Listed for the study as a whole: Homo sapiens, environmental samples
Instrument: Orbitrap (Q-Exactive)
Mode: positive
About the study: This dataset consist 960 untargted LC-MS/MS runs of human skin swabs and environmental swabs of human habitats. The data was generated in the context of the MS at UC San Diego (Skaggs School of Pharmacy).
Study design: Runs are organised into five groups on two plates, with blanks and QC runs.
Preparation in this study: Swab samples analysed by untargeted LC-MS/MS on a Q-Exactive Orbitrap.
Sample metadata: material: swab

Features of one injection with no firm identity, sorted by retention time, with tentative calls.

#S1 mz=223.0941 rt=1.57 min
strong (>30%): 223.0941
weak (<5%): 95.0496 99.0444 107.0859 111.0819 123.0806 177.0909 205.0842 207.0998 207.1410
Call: Best ion formula, uncertain: C10H16NaO4+.

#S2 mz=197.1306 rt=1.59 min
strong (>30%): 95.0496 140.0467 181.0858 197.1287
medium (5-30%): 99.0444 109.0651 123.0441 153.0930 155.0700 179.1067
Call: Best ion formula, uncertain: C10H17N2O2+.

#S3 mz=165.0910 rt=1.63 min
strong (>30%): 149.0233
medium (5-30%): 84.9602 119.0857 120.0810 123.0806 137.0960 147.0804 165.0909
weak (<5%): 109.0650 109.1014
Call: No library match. Formula: undetermined. Losses from the precursor: CO to 137.0960. Small ions: 120.0810 C8H10N+, 119.0857 C9H11+.

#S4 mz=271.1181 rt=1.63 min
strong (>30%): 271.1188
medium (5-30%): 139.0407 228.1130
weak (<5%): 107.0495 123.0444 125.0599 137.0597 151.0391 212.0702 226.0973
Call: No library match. Formula: undetermined. Losses from the precursor: HNCO to 228.1130, CH3NO to 226.0973, C6H10O4 to 125.0599. Small ions: 125.0599 C7H9O2+, 123.0444 C7H7O2+, 107.0495 C7H7O+.

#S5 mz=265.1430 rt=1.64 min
strong (>30%): 119.0872 135.0805 161.0983 165.0910 175.0755 187.1116 201.1274 203.1066 247.1325 265.1427
Call: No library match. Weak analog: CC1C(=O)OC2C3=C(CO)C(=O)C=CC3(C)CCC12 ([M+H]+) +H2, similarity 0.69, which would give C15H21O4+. Formula candidates: C15H21O4+ (76% of fragment height). If C15H21O4+: peaks explained: 247.1325 C15H19O3+, 203.1066 C13H15O2+, 201.1274 C14H17O+, 187.1116 C13H15O+, 175.0755 C11H11O2+, 165.0910 C10H13O2+, 135.0805 C9H11O+. Losses from the precursor: H2O to 247.1325, CH2O2 + H2O to 201.1274.

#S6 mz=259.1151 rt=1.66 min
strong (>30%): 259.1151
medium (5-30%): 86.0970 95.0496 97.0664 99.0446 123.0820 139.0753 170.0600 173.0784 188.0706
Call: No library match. Formula: undetermined. Small ions: 95.0496 C6H7O+.

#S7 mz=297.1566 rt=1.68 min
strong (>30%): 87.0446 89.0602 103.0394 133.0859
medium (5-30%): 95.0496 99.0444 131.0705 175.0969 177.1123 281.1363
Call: Probably not a sample metabolite as such: magnesium adduct ion, MgC17H23NO2+. Confidence 0.78.

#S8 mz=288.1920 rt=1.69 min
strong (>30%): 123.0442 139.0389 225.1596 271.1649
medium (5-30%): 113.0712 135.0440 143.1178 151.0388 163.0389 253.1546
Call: C13H26N3O4+; most likely C13H25N3O4 as [M+H]+. No structure assigned. Likely class: Carboxylic acids and derivatives. Confidence 0.86.
Candidates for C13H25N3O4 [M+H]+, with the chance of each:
Citrulline-C7:0, CCCCCCC(=O)NC(CCCNC(N)=O)C(=O)O (in silico) (10%)
not listed (90%)
Annotated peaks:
271.1649 = C13H23N2O4+ loss of NH3
253.1546 = C13H21N2O3+ loss of H2O + NH3
225.1596 = C12H21N2O2+ loss of CH5NO2
151.0388 = C8H7O3+
143.1178 = C7H15N2O+
139.0389 = C7H7O3+
135.0440 = C8H7O2+
123.0442 = C7H7O2+
113.0712 = C5H9N2O+

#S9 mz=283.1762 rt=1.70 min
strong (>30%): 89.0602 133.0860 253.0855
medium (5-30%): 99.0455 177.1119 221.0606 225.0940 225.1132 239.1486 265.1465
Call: [M+H]+ of C12H26O7, probably Hexaethylene glycol, OCCOCCOCCOCCOCCOCCO. Confidence 0.82.
Candidates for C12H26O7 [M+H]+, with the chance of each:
Hexaethylene glycol, OCCOCCOCCOCCOCCOCCO (82%)
not listed (18%)
Annotated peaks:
239.1486 = C10H23O6+ loss of C2H4O
177.1119 = C8H17O4+
133.0860 = C6H13O3+
89.0602 = C4H9O2+

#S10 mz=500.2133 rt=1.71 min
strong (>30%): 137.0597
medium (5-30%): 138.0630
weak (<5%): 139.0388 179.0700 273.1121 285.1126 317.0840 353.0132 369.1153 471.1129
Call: [M+NH4]+ of C23H30O11; a weak lead is COc1cc(C(CO)C(O)c2ccc(OC3OC(CO)C(O)C(O)C3O)c(OC)c2)ccc1O or something close to it. Confidence 0.51.
Candidates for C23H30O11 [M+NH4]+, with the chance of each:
Hovetrichoside A, COc1cc(C(CO)C(OC2OC(CO)C(O)C(O)C2O)c2ccc(O)c(OC)c2)ccc1O (12%)
COc1cc(C(CO)C(O)c2ccc(OC3OC(CO)C(O)C(O)C3O)c(OC)c2)ccc1O (11%)
not listed (77%)
Annotated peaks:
137.0597 = C8H9O2+

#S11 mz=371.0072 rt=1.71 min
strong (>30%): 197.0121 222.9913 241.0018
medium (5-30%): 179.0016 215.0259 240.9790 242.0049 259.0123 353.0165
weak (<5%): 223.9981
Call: Likely metal adduct ion. Confidence 0.71.

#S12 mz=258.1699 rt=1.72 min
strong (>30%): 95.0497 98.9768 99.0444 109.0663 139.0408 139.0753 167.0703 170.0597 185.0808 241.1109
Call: Composition C13H24NO4+; not identified further. A better scan would help confirm this. Much of the strong signal is not assigned to this ion.

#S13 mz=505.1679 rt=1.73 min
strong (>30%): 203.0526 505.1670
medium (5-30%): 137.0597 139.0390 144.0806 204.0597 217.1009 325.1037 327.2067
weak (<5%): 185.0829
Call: [M+Na]+ of C23H30O11; a weak lead is Hovetrichoside A, COc1cc(C(CO)C(OC2OC(CO)C(O)C(O)C2O)c2ccc(O)c(OC)c2)ccc1O or something close to it. Likely class: Stilbenes. Confidence 0.61.
Candidates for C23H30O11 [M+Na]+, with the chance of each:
Hovetrichoside A, COc1cc(C(CO)C(OC2OC(CO)C(O)C(O)C2O)c2ccc(O)c(OC)c2)ccc1O (61%)
not listed (39%)
Annotated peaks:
505.1670 = C23H30NaO11+ precursor
325.1037 = C17H18NaO5+
217.1009 = C17H13+
203.0526 = C6H12NaO6+
139.0390 = C7H7O3+
137.0597 = C8H9O2+

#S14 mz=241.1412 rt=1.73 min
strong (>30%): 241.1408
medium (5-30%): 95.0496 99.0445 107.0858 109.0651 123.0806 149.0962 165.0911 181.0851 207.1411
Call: Best ion formula, uncertain: C11H22NaO4+. A better scan would help confirm this.

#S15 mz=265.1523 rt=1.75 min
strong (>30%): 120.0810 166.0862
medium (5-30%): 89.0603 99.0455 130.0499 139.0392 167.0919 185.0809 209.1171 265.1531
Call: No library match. Formula: undetermined. Small ions: 130.0499 C5H8NO3+, 89.0603 C4H9O2+. Possible markers: 89.0603 (polyethylene glycol unit).

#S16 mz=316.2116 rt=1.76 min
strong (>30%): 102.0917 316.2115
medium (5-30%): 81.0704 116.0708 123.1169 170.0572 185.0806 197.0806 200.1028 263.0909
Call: C16H30NO5+; most likely C16H29NO5 as [M+H]+. No structure assigned. Confidence 0.85.
Candidates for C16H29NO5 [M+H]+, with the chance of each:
COC(=O)CCC(=O)OCCN1C(C)(C)CC(O)CC1(C)C (13%)
not listed (87%)
Annotated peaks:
316.2115 = C16H30NO5+ precursor
185.0806 = C9H13O4+
123.1169 = C9H15+
116.0708 = C5H10NO2+
102.0917 = C5H12NO+
81.0704 = C6H9+

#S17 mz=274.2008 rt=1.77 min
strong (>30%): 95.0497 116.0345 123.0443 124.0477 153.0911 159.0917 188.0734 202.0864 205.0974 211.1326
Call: Best ion formula, uncertain: C14H28NO4+. A better scan would help confirm this. Much of the strong signal is not assigned to this ion.

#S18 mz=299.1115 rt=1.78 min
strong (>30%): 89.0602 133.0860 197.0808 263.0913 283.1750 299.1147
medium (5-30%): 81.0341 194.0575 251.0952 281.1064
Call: Composition C14H19O7+; not identified further. A better scan would help confirm this. Confidence 0.94.
Annotated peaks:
299.1147 = C14H19O7+ precursor
263.0913 = C14H15O5+ loss of 2 H2O
197.0808 = C10H13O4+
194.0575 = C10H10O4+•
133.0860 = C6H13O3+
89.0602 = C4H9O2+
81.0341 = C5H5O+

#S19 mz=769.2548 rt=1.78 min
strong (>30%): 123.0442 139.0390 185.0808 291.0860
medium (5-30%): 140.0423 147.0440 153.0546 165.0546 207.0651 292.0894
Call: Best ion formula, uncertain: C35H45O19+. Confidence 0.67.
Annotated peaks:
291.0860 = C15H15O6+
207.0651 = C11H11O4+
185.0808 = C9H13O4+
165.0546 = C9H9O3+
153.0546 = C8H9O3+
147.0440 = C9H7O2+
139.0390 = C7H7O3+
123.0442 = C7H7O2+

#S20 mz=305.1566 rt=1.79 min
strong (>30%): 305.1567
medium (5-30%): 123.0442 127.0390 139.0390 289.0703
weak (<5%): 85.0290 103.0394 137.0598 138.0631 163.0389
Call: Tentatively Hexaethylene glycol, OCCOCCOCCOCCOCCOCCO (C12H26O7, [M+Na]+). Another ion of the same compound would help confirm this. Confidence 0.65.
Annotated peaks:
305.1567 = C12H26NaO7+ precursor
139.0390 = C7H7O3+
137.0598 = C8H9O2+
127.0390 = C6H7O3+
123.0442 = C7H7O2+
103.0394 = C4H7O3+
85.0290 = C4H5O2+

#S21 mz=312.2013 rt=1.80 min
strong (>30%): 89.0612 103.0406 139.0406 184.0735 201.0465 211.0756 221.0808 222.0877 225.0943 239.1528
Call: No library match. Formula: undetermined.

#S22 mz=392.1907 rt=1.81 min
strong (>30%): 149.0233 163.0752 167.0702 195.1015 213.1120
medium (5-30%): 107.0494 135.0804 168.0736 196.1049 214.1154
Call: [M+NH4]+ of C17H26O9; a weak lead is Dihydrosyringin, COc1cc(CCCO)cc(OC)c1OC1OC(CO)C(O)C(O)C1O or something close to it. Likely class: Organooxygen compounds. Confidence 0.62.
Candidates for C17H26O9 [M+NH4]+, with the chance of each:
Dihydrosyringin, COc1cc(CCCO)cc(OC)c1OC1OC(CO)C(O)C(O)C1O (62%)
not listed (38%)
Annotated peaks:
213.1120 = C11H17O4+
195.1015 = C11H15O3+
167.0702 = C9H11O3+
163.0752 = C10H11O2+
149.0233 = C8H5O3+
135.0804 = C9H11O+
107.0494 = C7H7O+

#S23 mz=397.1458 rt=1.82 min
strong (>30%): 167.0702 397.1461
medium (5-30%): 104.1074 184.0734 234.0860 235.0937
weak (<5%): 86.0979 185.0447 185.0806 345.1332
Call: C17H26NaO9+; most likely C17H26O9 as [M+Na]+. No structure assigned. Confidence 0.78.
Candidates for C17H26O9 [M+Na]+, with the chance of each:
Dihydrosyringin, COc1cc(CCCO)cc(OC)c1OC1OC(CO)C(O)C(O)C1O (25%)
not listed (75%)
Annotated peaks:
397.1461 = C17H26NaO9+ precursor
235.0937 = C11H16NaO4+
234.0860 = C11H15NaO4+•
185.0806 = C9H13O4+
185.0447 = C8H9O5+
184.0734 = C9H12O4+•
167.0702 = C9H11O3+

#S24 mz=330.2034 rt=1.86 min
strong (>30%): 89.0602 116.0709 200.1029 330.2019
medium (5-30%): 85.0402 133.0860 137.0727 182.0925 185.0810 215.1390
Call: Best ion formula, uncertain: C15H28N3O5+. A better scan would help confirm this. Confidence 0.72.
Annotated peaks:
330.2019 = C15H28N3O5+ precursor
215.1390 = C10H19N2O3+
200.1029 = C8H14N3O3+
185.0810 = C9H13O4+
182.0925 = C8H12N3O2+
133.0860 = C6H13O3+
116.0709 = C5H10NO2+
89.0602 = C4H9O2+
85.0402 = C3H5N2O+

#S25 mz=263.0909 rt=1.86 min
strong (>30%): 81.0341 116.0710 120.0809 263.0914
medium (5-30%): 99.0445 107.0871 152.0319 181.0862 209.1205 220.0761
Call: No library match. Formula: undetermined. Small ions: 120.0809 C8H10N+, 116.0710 C5H10NO2+, 99.0445 C5H7O2+, 81.0341 C5H5O+. Possible markers: 120.0809 (phenylalanine immonium).

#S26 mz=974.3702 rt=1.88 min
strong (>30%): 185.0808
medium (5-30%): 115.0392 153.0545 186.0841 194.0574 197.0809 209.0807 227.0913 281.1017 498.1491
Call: Best ion formula, uncertain: C40H64NO26+. Confidence 0.67.
Annotated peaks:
498.1491 = C36H20NO2+
281.1017 = C14H17O6+
227.0913 = C11H15O5+
209.0807 = C11H13O4+
197.0809 = C10H13O4+
185.0808 = C9H13O4+
153.0545 = C8H9O3+
115.0392 = C5H7O3+

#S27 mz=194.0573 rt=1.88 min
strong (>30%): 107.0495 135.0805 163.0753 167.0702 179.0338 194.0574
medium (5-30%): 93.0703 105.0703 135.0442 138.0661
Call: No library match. Formula: undetermined. Small ions: 138.0661 C6H8N3O+.

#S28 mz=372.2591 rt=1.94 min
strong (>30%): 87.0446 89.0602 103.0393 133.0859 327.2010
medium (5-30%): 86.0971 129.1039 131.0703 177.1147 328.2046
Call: Best ion formula, uncertain: C16H38NO8+. Confidence 0.87.
Annotated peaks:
327.2010 = C14H31O8+ loss of C2H7N
177.1147 = C11H15NO+•
133.0859 = C6H13O3+
131.0703 = C6H11O3+
103.0393 = C4H7O3+
89.0602 = C4H9O2+
87.0446 = C4H7O2+

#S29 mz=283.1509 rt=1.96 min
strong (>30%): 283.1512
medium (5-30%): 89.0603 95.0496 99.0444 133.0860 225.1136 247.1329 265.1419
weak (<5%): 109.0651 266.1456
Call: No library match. Formula: undetermined. Losses from the precursor: H2O to 265.1419. Small ions: 133.0860 C6H13O3+, 99.0444 C5H7O2+, 89.0603 C4H9O2+. Possible markers: 133.0860 (polyethylene glycol unit), 89.0603 (polyethylene glycol unit).

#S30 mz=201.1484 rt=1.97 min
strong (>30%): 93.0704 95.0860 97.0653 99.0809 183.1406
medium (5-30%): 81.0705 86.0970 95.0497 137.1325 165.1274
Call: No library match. Formula: undetermined. Losses from the precursor: 2 H2O to 165.1274, CH2O2 + H2O to 137.1325. Small ions: 137.1325 C10H17+, 99.0809 C6H11O+, 97.0653 C6H9O+, 95.0860 C7H11+, 81.0705 C6H9+.
